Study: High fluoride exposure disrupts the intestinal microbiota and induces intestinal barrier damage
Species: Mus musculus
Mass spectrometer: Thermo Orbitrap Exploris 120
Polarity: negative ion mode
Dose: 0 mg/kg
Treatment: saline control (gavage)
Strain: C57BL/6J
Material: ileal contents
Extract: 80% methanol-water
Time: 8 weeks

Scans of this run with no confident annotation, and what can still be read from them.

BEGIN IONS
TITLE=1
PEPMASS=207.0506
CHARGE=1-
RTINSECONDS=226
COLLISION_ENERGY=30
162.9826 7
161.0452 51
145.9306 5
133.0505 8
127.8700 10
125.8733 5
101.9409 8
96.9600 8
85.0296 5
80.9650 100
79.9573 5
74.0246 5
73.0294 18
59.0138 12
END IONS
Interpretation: The ion is C7H11O7-. Some main peaks are unassigned, so the spectrum may be mixed.

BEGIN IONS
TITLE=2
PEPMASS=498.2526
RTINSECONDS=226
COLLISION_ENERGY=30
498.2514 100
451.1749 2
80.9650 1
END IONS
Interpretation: Tentative composition C25H40NO7S-. May be an in-source fragment.

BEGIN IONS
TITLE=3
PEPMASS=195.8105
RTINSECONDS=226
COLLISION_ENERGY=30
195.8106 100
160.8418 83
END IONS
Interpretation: Likely inorganic or metal-containing ion. Estimated probability 0.65.

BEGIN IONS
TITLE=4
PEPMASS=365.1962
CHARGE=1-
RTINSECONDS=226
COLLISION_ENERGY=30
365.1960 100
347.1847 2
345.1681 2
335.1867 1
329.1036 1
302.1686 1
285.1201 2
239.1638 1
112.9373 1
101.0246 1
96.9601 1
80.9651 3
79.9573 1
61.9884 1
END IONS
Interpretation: Tentative composition C20H29O6-. Another ion of the same compound would help confirm this.

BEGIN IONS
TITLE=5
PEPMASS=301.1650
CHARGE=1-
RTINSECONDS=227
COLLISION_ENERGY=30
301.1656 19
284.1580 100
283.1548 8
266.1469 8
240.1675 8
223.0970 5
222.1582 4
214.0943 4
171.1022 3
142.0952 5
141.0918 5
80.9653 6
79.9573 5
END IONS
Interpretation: Tentative composition C15H25O6-. Some main peaks are unassigned, so the spectrum may be mixed.

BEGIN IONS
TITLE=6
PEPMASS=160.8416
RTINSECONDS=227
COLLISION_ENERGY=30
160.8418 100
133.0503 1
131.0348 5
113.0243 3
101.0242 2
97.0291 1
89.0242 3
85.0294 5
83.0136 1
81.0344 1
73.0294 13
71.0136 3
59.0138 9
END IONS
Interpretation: Unknown.

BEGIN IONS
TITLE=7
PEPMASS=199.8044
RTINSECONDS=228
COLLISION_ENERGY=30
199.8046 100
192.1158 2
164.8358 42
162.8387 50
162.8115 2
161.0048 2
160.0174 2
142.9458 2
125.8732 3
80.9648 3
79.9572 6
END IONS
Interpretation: Likely inorganic or metal-containing ion. Estimated probability 0.80.

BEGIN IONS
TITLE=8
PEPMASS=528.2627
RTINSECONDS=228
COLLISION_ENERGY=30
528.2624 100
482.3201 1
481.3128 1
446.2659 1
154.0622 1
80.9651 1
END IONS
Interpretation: Tentative composition C26H42NO8S-. This scan alone may not settle the call. Estimated probability 0.82.
Structure candidates for C26H43NO8S [M-H]-, most likely first: 0.19 CC(C=CC(=O)NCCS(=O)(=O)O)C1CCC2C3C(O)C(O)C4CC(O)CCC4(C)C3CC(O)C12C; 0.03 CC(CCC(=O)NCCS(=O)(=O)O)C1CCC2C3C(O)C(O)C4CC(=O)CCC4(C)C3CC(O)C12C; 0.78 none of these
Annotated peaks: 80.9651 HO3S-; 154.0622 C8H10O3-•; 446.2659 C26H38O6-•; 528.2624 C26H42NO8S- (precursor)
